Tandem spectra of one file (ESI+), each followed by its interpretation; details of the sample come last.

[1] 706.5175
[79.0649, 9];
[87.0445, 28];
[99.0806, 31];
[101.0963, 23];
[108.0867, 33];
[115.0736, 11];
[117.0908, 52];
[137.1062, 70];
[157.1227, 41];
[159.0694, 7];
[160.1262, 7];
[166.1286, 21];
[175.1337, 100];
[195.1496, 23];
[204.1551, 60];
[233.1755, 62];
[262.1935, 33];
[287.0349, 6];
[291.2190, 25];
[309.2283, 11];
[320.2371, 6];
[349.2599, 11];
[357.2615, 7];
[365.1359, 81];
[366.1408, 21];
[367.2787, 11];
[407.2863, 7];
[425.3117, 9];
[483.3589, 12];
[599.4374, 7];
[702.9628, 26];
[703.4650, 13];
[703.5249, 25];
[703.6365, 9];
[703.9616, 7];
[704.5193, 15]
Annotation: Fragments with one fitting formula: 157.1227 C9H17O2+, 101.0963 C6H13O+, 99.0806 C6H11O+, 87.0445 C4H7O2+. tR 494 s.

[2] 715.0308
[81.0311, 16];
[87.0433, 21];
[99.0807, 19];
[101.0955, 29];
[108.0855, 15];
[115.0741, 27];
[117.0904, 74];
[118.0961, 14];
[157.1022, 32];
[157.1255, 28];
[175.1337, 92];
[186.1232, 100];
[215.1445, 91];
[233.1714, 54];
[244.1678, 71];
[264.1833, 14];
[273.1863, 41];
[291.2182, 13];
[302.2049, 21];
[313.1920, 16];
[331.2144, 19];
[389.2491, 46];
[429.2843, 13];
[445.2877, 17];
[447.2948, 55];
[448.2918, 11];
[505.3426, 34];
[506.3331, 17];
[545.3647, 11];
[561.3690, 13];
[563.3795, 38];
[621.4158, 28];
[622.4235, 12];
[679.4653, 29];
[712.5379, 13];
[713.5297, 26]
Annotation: Fragments with one fitting formula: 99.0807 C6H11O+, 87.0433 C4H7O2+. tR 495 s.

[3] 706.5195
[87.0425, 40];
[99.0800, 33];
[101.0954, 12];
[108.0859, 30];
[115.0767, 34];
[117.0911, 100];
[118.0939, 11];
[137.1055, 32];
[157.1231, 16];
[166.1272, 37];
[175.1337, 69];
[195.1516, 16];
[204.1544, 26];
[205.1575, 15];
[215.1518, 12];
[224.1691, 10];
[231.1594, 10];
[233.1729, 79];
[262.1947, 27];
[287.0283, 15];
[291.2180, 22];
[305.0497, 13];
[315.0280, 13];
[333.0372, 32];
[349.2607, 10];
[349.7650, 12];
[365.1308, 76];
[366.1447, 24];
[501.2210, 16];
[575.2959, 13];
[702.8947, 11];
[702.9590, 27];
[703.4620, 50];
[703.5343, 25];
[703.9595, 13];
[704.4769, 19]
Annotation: Fragments with one fitting formula: 157.1231 C9H17O2+, 117.0911 C6H13O2+. tR 495 s.

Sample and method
Source: Homo sapiens
Acquired on: maXis
Material: feces
Title: Danone fermentation study
